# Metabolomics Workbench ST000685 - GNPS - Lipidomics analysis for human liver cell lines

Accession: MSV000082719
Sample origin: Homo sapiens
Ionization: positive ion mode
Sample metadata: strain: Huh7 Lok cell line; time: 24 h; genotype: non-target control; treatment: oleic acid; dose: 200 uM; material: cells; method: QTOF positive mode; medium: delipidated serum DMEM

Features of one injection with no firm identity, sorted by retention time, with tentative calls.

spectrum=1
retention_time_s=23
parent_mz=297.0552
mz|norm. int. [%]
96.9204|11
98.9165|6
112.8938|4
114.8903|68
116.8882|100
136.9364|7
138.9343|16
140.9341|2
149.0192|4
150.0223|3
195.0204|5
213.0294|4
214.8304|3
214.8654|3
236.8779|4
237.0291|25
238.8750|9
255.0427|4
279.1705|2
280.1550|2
Reads as inorganic or metal-containing ion. Confidence 0.80.

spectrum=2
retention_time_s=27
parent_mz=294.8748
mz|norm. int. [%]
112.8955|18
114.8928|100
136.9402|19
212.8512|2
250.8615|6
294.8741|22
Reads as inorganic or metal-containing ion. Confidence 0.80.

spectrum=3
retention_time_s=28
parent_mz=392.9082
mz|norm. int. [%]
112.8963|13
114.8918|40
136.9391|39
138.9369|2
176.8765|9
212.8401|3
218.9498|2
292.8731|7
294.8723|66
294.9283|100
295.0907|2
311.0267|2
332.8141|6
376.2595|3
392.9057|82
Reads as inorganic or metal-containing ion. Confidence 0.80.

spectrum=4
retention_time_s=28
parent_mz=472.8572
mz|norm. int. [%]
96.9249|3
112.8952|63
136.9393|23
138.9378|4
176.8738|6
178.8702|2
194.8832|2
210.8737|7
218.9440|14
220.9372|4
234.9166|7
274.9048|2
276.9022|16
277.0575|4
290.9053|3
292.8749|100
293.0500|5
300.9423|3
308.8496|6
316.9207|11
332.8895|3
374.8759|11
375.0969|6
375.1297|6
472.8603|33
Reads as inorganic or metal-containing ion. Confidence 0.80.

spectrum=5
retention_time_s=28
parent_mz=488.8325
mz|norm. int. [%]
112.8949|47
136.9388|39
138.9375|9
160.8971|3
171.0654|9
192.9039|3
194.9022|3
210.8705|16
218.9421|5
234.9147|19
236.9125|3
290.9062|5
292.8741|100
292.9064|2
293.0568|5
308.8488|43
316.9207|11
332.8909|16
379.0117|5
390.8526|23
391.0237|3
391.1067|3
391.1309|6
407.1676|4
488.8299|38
Reads as inorganic or metal-containing ion. Confidence 0.80.

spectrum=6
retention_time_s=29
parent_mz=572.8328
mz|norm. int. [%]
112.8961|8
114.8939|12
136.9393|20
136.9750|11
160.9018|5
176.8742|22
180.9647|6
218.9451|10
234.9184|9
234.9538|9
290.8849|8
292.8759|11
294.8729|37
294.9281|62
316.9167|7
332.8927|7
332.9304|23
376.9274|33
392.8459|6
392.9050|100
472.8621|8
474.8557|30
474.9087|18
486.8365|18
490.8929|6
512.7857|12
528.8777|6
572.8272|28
Reads as inorganic or metal-containing ion. Confidence 0.80.

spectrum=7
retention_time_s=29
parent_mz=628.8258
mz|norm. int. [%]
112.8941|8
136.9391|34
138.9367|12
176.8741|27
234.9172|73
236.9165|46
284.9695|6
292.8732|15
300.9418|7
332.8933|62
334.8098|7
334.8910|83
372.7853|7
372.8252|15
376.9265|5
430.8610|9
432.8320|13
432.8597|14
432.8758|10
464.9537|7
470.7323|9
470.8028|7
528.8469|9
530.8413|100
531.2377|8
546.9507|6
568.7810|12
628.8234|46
Reads as inorganic or metal-containing ion. Confidence 0.80.

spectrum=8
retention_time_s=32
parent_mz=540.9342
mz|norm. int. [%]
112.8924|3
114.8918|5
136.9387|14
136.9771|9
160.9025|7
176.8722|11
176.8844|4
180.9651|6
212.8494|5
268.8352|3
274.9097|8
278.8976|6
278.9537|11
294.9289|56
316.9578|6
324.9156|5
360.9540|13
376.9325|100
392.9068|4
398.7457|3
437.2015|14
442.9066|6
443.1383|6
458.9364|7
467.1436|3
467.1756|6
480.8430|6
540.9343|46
Reads as inorganic or metal-containing ion. Confidence 0.80.
